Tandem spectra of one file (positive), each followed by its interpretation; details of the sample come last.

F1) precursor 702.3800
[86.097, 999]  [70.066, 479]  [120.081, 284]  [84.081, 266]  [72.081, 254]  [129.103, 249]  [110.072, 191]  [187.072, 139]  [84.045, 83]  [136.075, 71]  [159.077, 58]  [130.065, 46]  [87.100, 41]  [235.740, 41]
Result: Low-mass fragments fit 129.103 C6H13N2O+, 120.081 C8H10N+, 110.072 C5H8N3+, 86.097 C5H12N+, 84.081 C5H10N+, 84.045 C4H6NO+, 72.081 C4H10N+, 70.066 C4H8N+. Possible markers: 120.081 (phenylalanine immonium), 110.072 (histidine immonium), 86.097 (leucine or isoleucine immonium). No confident formula. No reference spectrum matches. RT 4.0 min.

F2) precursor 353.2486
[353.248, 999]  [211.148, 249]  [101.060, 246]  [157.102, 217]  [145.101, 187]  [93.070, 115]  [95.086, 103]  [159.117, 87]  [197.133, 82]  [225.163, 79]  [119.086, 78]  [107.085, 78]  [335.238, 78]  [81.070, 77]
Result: Best ion formula, uncertain: C24H33O2+. (p = 0.77). RT 3.9 min.
Fragment ions: 353.248: precursor | 335.238: C24H31O+ (loss of H2O) | 225.163: C17H21+ | 211.148: C16H19+ | 197.133: C15H17+ | 159.117: C12H15+ | 157.102: C12H13+ | 145.101: C11H13+ | 119.086: C9H11+ | 107.085: C8H11+ | 101.060: C5H9O2+ | 95.086: C7H11+ | 93.070: C7H9+ | 81.070: C6H9+

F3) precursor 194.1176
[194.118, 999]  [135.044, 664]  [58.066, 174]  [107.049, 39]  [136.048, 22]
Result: [M]+ of C11H16NO2; best candidate, uncertain: (4-carboxyphenyl)methyl-trimethylazanium, C[N+](C)(C)Cc1ccc(C(=O)O)cc1. (p = 0.58). RT 3.7 min.
Fragment ions: 194.118: precursor | 135.044: C8H7O2+ (loss of C3H9N) | 107.049: C7H7O+ (loss of C4H9NO) | 58.066: C3H8N+
Chance of each structure for C11H16NO2 [M]+: (4-carboxyphenyl)methyl-trimethylazanium, C[N+](C)(C)Cc1ccc(C(=O)O)cc1, p=0.58 | (3-carboxyphenyl)methyl-trimethylazanium, C[N+](C)(C)Cc1cccc(C(=O)O)c1, p=0.06 | not listed, p=0.36

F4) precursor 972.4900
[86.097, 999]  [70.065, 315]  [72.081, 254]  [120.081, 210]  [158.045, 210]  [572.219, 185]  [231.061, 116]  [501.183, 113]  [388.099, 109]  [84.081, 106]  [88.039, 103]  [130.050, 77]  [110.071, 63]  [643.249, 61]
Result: Best ion formula, uncertain: C50H67N8O12+. The selected precursor is its M+1 isotope peak. (p = 0.70). RT 3.8 min.

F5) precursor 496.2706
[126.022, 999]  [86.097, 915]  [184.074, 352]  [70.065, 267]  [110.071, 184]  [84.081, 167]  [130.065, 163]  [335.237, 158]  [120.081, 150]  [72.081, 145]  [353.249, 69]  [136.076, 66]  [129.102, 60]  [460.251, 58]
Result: Low-mass fragments fit 136.076 C8H10NO+, 130.065 C9H8N+, 120.081 C8H10N+, 110.071 C5H8N3+, 86.097 C5H12N+, 84.081 C5H10N+, 72.081 C4H10N+, 70.065 C4H8N+. Possible markers: 130.065 (indole methylene), 120.081 (phenylalanine immonium), 110.071 (histidine immonium). Ranked ion formulas (unconfirmed): C27H40ClN3NaO2+, score 0.08. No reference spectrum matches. RT 3.8 min.

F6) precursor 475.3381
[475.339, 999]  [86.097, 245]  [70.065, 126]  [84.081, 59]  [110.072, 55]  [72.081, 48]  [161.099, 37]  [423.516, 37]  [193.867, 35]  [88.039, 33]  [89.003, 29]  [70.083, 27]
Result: Low-mass fragments fit 88.039 C3H6NO2+, 86.097 C5H12N+, 84.081 C5H10N+, 72.081 C4H10N+, 70.065 C4H8N+. Possible markers: 86.097 (leucine or isoleucine immonium), 84.081 (lysine or pipecolate immonium), 70.065 (proline immonium). Ranked ion formulas (unconfirmed): C24H47N2O7+, score 0.36. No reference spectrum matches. RT 4.0 min.

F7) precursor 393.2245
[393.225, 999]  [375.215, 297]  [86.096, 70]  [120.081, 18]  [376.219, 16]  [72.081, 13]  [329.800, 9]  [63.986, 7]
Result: Neutral losses: H2O to 375.215. Low-mass fragments fit 120.081 C8H10N+, 86.096 C5H12N+. Possible markers: 86.096 (leucine or isoleucine immonium). No confident formula. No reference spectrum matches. RT 3.8 min.

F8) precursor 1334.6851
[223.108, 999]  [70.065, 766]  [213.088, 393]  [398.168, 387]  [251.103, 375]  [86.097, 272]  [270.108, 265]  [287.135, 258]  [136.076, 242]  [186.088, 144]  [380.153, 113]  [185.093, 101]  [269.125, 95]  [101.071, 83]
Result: Low-mass fragments fit 136.076 C8H10NO+, 101.071 C4H9N2O+, 86.097 C5H12N+, 70.065 C4H8N+. Possible markers: 136.076 (tyrosine immonium), 86.097 (leucine or isoleucine immonium), 70.065 (proline immonium). No confident formula. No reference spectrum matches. RT 3.7 min.

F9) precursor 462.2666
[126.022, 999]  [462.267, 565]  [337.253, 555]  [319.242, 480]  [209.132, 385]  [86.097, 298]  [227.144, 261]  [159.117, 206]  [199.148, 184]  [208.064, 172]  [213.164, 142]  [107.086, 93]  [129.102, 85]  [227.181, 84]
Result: Best ion formula, uncertain: C26H40NO4S+. (p = 0.64). RT 3.9 min.
Fragment ions: 462.267: precursor | 337.253: C24H33O+ | 319.242: C24H31+ | 227.181: C17H23+ | 227.144: C16H19O+ | 213.164: C16H21+ | 209.132: C16H17+ | 208.064: C7H14NO4S+ | 199.148: C15H19+ | 159.117: C12H15+ | 126.022: C2H8NO3S+ | 107.086: C8H11+ | 86.097: C5H12N+

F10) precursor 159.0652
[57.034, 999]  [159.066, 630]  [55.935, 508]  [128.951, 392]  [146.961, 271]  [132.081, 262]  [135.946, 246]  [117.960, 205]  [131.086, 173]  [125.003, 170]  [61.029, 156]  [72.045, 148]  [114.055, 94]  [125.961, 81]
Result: Best ion formula, uncertain: C7H11O4+. RT 3.7 min.

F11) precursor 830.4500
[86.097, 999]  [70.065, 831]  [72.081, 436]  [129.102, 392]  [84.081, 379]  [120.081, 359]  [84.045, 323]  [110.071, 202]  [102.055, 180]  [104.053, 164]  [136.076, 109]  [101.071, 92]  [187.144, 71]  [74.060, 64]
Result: Low-mass fragments fit 136.076 C8H10NO+, 129.102 C6H13N2O+, 120.081 C8H10N+, 110.071 C5H8N3+, 102.055 C4H8NO2+, 101.071 C4H9N2O+, 86.097 C5H12N+, 84.081 C5H10N+, 84.045 C4H6NO+, 74.060 C3H8NO+, 72.081 C4H10N+, 70.065 C4H8N+. Possible markers: 120.081 (phenylalanine immonium), 110.071 (histidine immonium), 86.097 (leucine or isoleucine immonium). No confident formula. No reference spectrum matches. RT 4.0 min.

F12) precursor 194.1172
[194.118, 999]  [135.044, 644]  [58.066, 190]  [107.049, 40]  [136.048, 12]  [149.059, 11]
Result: [M]+ of C11H16NO2; best candidate, uncertain: (4-carboxyphenyl)methyl-trimethylazanium, C[N+](C)(C)Cc1ccc(C(=O)O)cc1. (p = 0.58). RT 4.2 min.
Fragment ions: 194.118: precursor | 135.044: C8H7O2+ (loss of C3H9N) | 107.049: C7H7O+ (loss of C4H9NO) | 58.066: C3H8N+
Chance of each structure for C11H16NO2 [M]+: (4-carboxyphenyl)methyl-trimethylazanium, C[N+](C)(C)Cc1ccc(C(=O)O)cc1, p=0.58 | (3-carboxyphenyl)methyl-trimethylazanium, C[N+](C)(C)Cc1cccc(C(=O)O)c1, p=0.06 | not listed, p=0.36

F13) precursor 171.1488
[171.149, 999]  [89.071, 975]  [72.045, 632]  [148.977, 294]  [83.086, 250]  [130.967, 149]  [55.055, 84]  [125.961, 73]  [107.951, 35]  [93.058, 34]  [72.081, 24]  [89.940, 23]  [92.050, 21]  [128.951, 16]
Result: [M+H]+ of C9H18N2O; best candidate, uncertain: 3-Cyclohexyl-1,1-dimethylurea, CN(C)C(=O)NC1CCCCC1. (p = 0.57). RT 4.1 min.
Fragment ions: 171.149: precursor | 89.071: C3H9N2O+ (loss of C6H10) | 83.086: C6H11+ (loss of C3H8N2O) | 72.045: C3H6NO+ (loss of C6H13N) | 55.055: C4H7+
Chance of each structure for C9H18N2O [M+H]+: 3-Cyclohexyl-1,1-dimethylurea, CN(C)C(=O)NC1CCCCC1, p=0.57 | not listed, p=0.43

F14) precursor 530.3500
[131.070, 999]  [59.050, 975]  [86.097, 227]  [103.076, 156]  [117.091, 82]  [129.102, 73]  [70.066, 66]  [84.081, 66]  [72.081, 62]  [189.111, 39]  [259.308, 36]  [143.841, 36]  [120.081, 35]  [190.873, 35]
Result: Low-mass fragments fit 131.070 C6H11O3+, 129.102 C6H13N2O+, 117.091 C6H13O2+, 103.076 C5H11O2+, 86.097 C5H12N+, 84.081 C5H10N+, 72.081 C4H10N+, 70.066 C4H8N+, 59.050 C3H7O+. Possible markers: 86.097 (leucine or isoleucine immonium). Ranked ion formulas (unconfirmed): C31H48NO6+, score 0.13. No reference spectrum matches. RT 4.0 min.

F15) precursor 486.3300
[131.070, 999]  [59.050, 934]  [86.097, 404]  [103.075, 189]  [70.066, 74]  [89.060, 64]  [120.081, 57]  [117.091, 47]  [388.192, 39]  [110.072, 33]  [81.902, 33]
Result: Low-mass fragments fit 131.070 C6H11O3+, 120.081 C8H10N+, 103.075 C5H11O2+, 89.060 C4H9O2+, 86.097 C5H12N+, 70.066 C4H8N+, 59.050 C3H7O+. Possible markers: 86.097 (leucine or isoleucine immonium). Ranked ion formulas (unconfirmed): C26H45N3NaO4+, score 0.11. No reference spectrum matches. RT 4.0 min.

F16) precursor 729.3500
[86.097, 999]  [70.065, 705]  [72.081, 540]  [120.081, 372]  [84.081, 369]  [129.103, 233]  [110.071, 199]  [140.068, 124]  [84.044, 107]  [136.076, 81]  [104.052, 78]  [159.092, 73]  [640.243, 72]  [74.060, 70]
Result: Low-mass fragments fit 159.092 C10H11N2+, 129.103 C6H13N2O+, 120.081 C8H10N+, 110.071 C5H8N3+, 86.097 C5H12N+, 84.081 C5H10N+, 84.044 C4H6NO+, 74.060 C3H8NO+, 72.081 C4H10N+, 70.065 C4H8N+. Possible markers: 120.081 (phenylalanine immonium), 110.071 (histidine immonium), 86.097 (leucine or isoleucine immonium). No confident formula. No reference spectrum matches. RT 3.7 min.

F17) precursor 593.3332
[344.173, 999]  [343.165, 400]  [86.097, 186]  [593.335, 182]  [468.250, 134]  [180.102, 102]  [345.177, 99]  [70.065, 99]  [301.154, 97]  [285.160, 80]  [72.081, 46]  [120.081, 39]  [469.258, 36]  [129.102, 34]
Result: Likely formula C33H44N4O6 ([M+H]+, ion C33H45N4O6+). Class: Tetrapyrroles and derivatives. (p = 0.73). RT 4.2 min.
Fragment ions: 593.335: precursor | 468.250: C26H34N3O5+ | 344.173: C19H24N2O4+• | 343.165: C19H23N2O4+ | 301.154: C17H21N2O3+ | 285.160: C17H21N2O2+ | 180.102: C10H14NO2+ | 86.097: C5H12N+ | 72.081: C4H10N+ | 70.065: C4H8N+
Chance of each structure for C33H44N4O6 [M+H]+: CCC1=C(C)C(Cc2[nH]c(C=C3N=C(CC4NC(=O)C(C)C4CC)C(C)=C3CCC(=O)O)c(CCC(=O)O)c2C)NC1=O (in silico), p=0.16 | not listed, p=0.84

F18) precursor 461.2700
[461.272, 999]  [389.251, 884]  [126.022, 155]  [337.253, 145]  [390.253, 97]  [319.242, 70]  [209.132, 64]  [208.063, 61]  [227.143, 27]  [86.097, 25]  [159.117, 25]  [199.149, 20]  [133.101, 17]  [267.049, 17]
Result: Best ion formula, uncertain: C21H42NaO9+. A better scan would help confirm this. (p = 0.57). RT 4.2 min.
Fragment ions: 461.272: precursor | 389.251: C18H38NaO7+ (loss of C3H4O2) | 209.132: C16H17+
Chance of each structure for C21H42O9 [M+Na]+: CCCCCCOCCOCCOCCOCCOCCOCCOCCC(=O)O, p=0.21 | CC(O)COC(C)COC(C)COC(C)COC(C)COC(C)COCCC(=O)O, p=0.09 | not listed, p=0.70

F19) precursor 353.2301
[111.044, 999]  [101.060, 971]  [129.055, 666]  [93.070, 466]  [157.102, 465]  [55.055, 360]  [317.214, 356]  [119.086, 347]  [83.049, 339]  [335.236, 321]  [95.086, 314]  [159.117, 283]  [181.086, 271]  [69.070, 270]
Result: Low-mass fragments fit 159.117 C12H15+, 157.102 C12H13+, 129.055 C6H9O3+, 119.086 C9H11+, 111.044 C6H7O2+, 101.060 C5H9O2+, 95.086 C7H11+, 93.070 C7H9+, 83.049 C5H7O+, 69.070 C5H9+, 55.055 C4H7+. No confident formula. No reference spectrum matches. RT 3.8 min.

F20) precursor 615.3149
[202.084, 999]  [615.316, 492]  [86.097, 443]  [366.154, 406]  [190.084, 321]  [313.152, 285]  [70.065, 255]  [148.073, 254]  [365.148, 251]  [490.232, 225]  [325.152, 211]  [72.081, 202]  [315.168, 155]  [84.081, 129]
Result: [M+Na]+ of C33H44N4O6; best candidate, uncertain: Urobilinogen, CCC1=C(C)C(Cc2[nH]c(Cc3[nH]c(CC4NC(=O)C(C)=C4CC)c(C)c3CCC(=O)O)c(CCC(=O)O)c2C)NC1=O. Class: Tetrapyrroles and derivatives. (p = 0.62). RT 3.7 min.
Fragment ions: 615.316: precursor | 365.148: C19H22N2NaO4+ | 202.084: C10H13NNaO2+ | 190.084: C9H13NNaO2+ | 148.073: C7H11NNaO+ | 86.097: C5H12N+ | 84.081: C5H10N+ | 72.081: C4H10N+ | 70.065: C4H8N+
Chance of each structure for C33H44N4O6 [M+Na]+: Urobilinogen, CCC1=C(C)C(Cc2[nH]c(Cc3[nH]c(CC4NC(=O)C(C)=C4CC)c(C)c3CCC(=O)O)c(CCC(=O)O)c2C)NC1=O, p=0.62 | CCC1=C(C)C(Cc2[nH]c(Cc3[nH]c(CC4NC(=O)C(CC)=C4C)c(C)c3CCC(=O)O)c(CCC(=O)O)c2C)NC1=O, p=0.04 | not listed, p=0.34

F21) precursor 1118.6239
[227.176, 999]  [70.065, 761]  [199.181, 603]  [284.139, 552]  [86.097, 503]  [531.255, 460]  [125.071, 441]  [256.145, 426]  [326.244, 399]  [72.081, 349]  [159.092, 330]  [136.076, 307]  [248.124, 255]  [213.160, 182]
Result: Best ion formula, uncertain: C56H84N11O13+. (p = 0.77). RT 3.8 min.
Fragment ions: 326.244: C17H32N3O3+ | 284.139: C16H18N3O2+ | 256.145: C15H18N3O+ | 248.124: C9H18N3O5+ | 227.176: C12H23N2O2+ | 213.160: C11H21N2O2+ | 199.181: C11H23N2O+ | 159.092: C10H11N2+ | 136.076: C8H10NO+ | 125.071: C6H9N2O+ | 86.097: C5H12N+ | 72.081: C4H10N+ | 70.065: C4H8N+

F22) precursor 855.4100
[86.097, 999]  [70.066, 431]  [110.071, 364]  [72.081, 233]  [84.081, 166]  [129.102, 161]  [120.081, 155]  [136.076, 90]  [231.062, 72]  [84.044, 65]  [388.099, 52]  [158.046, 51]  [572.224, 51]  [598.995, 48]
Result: Low-mass fragments fit 136.076 C8H10NO+, 120.081 C8H10N+, 110.071 C5H8N3+, 86.097 C5H12N+, 84.081 C5H10N+, 84.044 C4H6NO+, 72.081 C4H10N+, 70.066 C4H8N+. Possible markers: 120.081 (phenylalanine immonium), 110.071 (histidine immonium), 86.097 (leucine or isoleucine immonium). No confident formula. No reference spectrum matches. RT 3.8 min.

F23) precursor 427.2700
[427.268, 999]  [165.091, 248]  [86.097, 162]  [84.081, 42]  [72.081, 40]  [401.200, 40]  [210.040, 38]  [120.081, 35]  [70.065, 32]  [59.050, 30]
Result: Low-mass fragments fit 120.081 C8H10N+, 86.097 C5H12N+, 84.081 C5H10N+, 72.081 C4H10N+, 70.065 C4H8N+. Possible markers: 86.097 (leucine or isoleucine immonium), 84.081 (lysine or pipecolate immonium). Ranked ion formulas (unconfirmed): C24H35N4O3+, score 0.32. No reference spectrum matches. RT 4.1 min.

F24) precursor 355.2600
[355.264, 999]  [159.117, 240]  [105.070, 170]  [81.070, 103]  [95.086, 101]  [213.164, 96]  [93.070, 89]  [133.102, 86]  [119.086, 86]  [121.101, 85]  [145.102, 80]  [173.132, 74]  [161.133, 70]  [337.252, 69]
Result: Low-mass fragments fit 173.132 C13H17+, 161.133 C12H17+, 159.117 C12H15+, 145.102 C11H13+, 133.102 C10H13+, 121.101 C9H13+, 119.086 C9H11+, 105.070 C8H9+, 95.086 C7H11+, 93.070 C7H9+, 81.070 C6H9+. Ranked ion formulas (unconfirmed): C19H35N2O4+, score 0.32. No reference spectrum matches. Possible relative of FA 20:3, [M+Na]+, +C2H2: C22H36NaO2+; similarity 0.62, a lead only. RT 4.0 min.

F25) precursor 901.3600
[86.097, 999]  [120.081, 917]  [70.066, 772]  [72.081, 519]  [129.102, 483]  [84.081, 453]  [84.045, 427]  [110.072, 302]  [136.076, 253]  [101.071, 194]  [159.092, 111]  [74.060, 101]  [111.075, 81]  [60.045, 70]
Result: Low-mass fragments fit 159.092 C10H11N2+, 136.076 C8H10NO+, 120.081 C8H10N+, 101.071 C4H9N2O+, 86.097 C5H12N+, 84.081 C5H10N+, 84.045 C4H6NO+, 74.060 C3H8NO+, 72.081 C4H10N+, 70.066 C4H8N+, 60.045 C2H6NO+. Possible markers: 136.076 (tyrosine immonium), 120.081 (phenylalanine immonium), 86.097 (leucine or isoleucine immonium). No confident formula. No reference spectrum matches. RT 4.0 min.

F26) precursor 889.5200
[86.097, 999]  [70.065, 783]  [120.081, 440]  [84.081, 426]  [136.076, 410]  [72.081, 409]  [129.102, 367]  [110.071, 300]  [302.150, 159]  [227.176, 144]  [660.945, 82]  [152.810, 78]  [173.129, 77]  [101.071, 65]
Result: [M+H]+ of C47H68N8O9; a weak lead is CC(C)CC(N)C(=O)NC(CC(C)C)C(=O)NC(C(=O)NC(C(=O)NC(Cc1ccc(O)cc1)C(=O)N1CCCC1C(=O)NC(Cc1c[nH]c2ccccc12)C(=O)O)C(C)C)C(C)C or something close to it. A better scan would help confirm this. (p = 0.53). RT 4.0 min.
Fragment ions: 302.150: C16H20N3O3+ | 227.176: C12H23N2O2+ | 173.129: C8H17N2O2+ | 136.076: C8H10NO+ | 129.102: C6H13N2O+ | 120.081: C8H10N+ | 110.071: C5H8N3+ | 101.071: C4H9N2O+ | 86.097: C5H12N+ | 84.081: C5H10N+ | 72.081: C4H10N+ | 70.065: C4H8N+
Chance of each structure for C47H68N8O9 [M+H]+: CC(C)CC(N)C(=O)NC(CC(C)C)C(=O)NC(C(=O)NC(C(=O)NC(Cc1ccc(O)cc1)C(=O)N1CCCC1C(=O)NC(Cc1c[nH]c2ccccc12)C(=O)O)C(C)C)C(C)C, p=0.53 | not listed, p=0.47

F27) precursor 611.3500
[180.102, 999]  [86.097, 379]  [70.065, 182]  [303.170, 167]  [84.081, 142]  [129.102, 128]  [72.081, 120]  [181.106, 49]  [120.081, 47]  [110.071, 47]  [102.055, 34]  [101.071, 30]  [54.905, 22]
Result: Low-mass fragments fit 129.102 C6H13N2O+, 86.097 C5H12N+, 84.081 C5H10N+, 72.081 C4H10N+, 70.065 C4H8N+. Possible markers: 86.097 (leucine or isoleucine immonium), 70.065 (proline immonium). No confident formula. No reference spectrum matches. RT 4.2 min.

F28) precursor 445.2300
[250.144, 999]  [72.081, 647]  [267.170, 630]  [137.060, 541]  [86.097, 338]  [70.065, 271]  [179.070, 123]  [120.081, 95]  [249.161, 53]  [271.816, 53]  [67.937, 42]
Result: Low-mass fragments fit 120.081 C8H10N+, 86.097 C5H12N+, 72.081 C4H10N+, 70.065 C4H8N+. Possible markers: 86.097 (leucine or isoleucine immonium), 70.065 (proline immonium). Ranked ion formulas (unconfirmed): C19H33N4O8+, score 0.17. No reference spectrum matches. RT 3.8 min.

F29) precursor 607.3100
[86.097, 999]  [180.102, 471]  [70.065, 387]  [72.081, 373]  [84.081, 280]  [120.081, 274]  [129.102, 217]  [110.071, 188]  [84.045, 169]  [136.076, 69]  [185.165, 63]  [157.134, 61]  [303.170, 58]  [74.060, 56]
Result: Best ion formula, uncertain: C33H43N4O7+. A better scan would help confirm this. (p = 0.60). RT 4.0 min.
Fragment ions: 303.170: C17H23N2O3+ | 185.165: C10H21N2O+ | 180.102: C10H14NO2+ | 157.134: C8H17N2O+ | 136.076: C8H10NO+ | 129.102: C6H13N2O+ | 120.081: C8H10N+ | 110.071: C5H8N3+ | 86.097: C5H12N+ | 84.081: C5H10N+ | 84.045: C4H6NO+ | 74.060: C3H8NO+ | 72.081: C4H10N+ | 70.065: C4H8N+

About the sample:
Organism or sample type: Mus musculus
MS platform: Q Exactive
Sample: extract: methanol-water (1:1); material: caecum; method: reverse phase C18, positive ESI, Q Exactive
Dataset: ABX 3D Mouse Plates 1-16
